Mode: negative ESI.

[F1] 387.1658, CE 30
- VS 50-100%: 59.0139 [C2H3O2-]
- S 15-50%: 89.9706,106.0252
Assignment: Best ion formula, uncertain: C18H27O9-. Confidence 0.72. The spectrum may be mixed. Observed at 15.7 min.

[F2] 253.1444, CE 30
- VS 50-100%: 209.1546 [C13H21O2- (loss of CO2)]
- S 15-50%: 119.8433,174.8424,185.7998
Assignment: C14H21O4-; most likely C14H22O4 as [M-H]-. No structure assigned. Confidence 0.84. The spectrum may be mixed. Observed at 15.7 min.
Structure candidates for C14H22O4 [M-H]-, most likely first: C=C1C(=O)OC(CCCCCCCC)C1C(=O)O, p=0.26 | something else, p=0.74

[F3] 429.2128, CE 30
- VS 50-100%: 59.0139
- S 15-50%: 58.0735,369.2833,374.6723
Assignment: Best ion formula, uncertain: C21H33O9-. This scan alone may not settle the call. The spectrum may be mixed. Observed at 15.7 min.

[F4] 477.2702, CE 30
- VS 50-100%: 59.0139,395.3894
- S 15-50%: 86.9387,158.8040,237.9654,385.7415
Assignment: Best ion formula, uncertain: C23H41O10-. This scan alone may not settle the call. Much of the strong signal is not assigned to this ion. The spectrum may be mixed. Observed at 15.7 min.

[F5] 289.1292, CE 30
- VS 50-100%: 59.0139 [C2H3O2-]
- S 15-50%: 289.1293 [C13H21O7- precursor]
- M 4-15%: 60.0170,97.0658 [C6H9O- (loss of C7H12O6)],142.1014,171.8419,186.9647,204.9740,228.9743
Assignment: Best ion formula, uncertain: C13H21O7-. This scan alone may not settle the call. Confidence 0.88. The spectrum may be mixed. Observed at 15.7 min.

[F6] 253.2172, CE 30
- VS 50-100%: 209.1546 [C13H21O2- (loss of C3H8)],253.2171 [C16H29O2- precursor]
- M 4-15%: 53.0832,118.0708,142.1241,182.2187,201.1766
Assignment: Best ion formula, uncertain: C16H29O2-. May be an in-source fragment. Confidence 0.82. The spectrum may be mixed. Observed at 15.7 min.

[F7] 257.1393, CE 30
- VS 50-100%: 257.1399 [C13H21O5- precursor]
- S 15-50%: 57.0346 [C3H5O-],87.0084 [C3H3O3- (loss of C10H18O2)],153.0915 [C9H13O2- (loss of C4H8O3)],251.2848
Assignment: Best ion formula, uncertain: C13H21O5-. Confidence 0.87. The spectrum may be mixed. Observed at 15.7 min.

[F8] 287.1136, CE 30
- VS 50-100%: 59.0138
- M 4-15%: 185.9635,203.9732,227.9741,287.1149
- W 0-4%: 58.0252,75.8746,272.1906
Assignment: Ranked ion formulas (unconfirmed): C13H19O7- (42% of fragment height). The spectrum may be mixed. Observed at 15.7 min.

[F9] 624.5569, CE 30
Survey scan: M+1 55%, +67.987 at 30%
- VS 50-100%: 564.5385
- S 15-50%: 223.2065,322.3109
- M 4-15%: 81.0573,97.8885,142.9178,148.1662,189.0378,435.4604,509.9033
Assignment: Ion formula C38H74NO5-; adduct and structure open. This scan alone may not settle the call. Observed at 15.7 min.

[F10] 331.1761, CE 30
- VS 50-100%: 59.0139 [C2H3O2-]
- S 15-50%: 271.1184 [C13H19O6- (loss of C3H8O)],331.1755 [C16H27O7- precursor]
- M 4-15%: 50.9405,97.0655 [C6H9O-],264.3245
Assignment: Ion formula C16H27O7-; adduct and structure open. This scan alone may not settle the call. Confidence 0.96. The spectrum may be mixed. Observed at 15.7 min.

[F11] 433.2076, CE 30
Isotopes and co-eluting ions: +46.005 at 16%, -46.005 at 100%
- VS 50-100%: 59.0139 [C2H3O2-]
- S 15-50%: 185.0303 [C4H9O8-],216.1274,244.9763
Assignment: Best ion formula, uncertain: C20H33O10-. Confidence 0.54. Observed at 15.7 min.

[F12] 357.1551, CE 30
- VS 50-100%: 59.0137 [C2H3O2-]
- S 15-50%: 87.0084 [C3H3O3-],117.1396,256.8833,345.0038
Assignment: Best ion formula, uncertain: C17H25O8-. Confidence 0.72. The spectrum may be mixed. Observed at 15.7 min.

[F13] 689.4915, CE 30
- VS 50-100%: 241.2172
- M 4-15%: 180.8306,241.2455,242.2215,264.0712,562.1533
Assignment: Not annotated. The spectrum may be mixed. Observed at 15.7 min.

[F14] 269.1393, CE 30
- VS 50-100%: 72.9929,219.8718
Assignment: Best ion formula, uncertain: C14H21O5-. This scan alone may not settle the call. The spectrum may be mixed. Observed at 15.7 min.

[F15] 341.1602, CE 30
- VS 50-100%: 59.0140 [C2H3O2-],87.0098,166.0056
Assignment: Best ion formula, uncertain: C17H25O7-. Confidence 0.90. The spectrum may be mixed. Observed at 15.8 min.

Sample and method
Acquired on: Thermo Orbitrap ID-X Tribrid
Run type: pooled QC
Method: negative mode lipidomics, C18
Sample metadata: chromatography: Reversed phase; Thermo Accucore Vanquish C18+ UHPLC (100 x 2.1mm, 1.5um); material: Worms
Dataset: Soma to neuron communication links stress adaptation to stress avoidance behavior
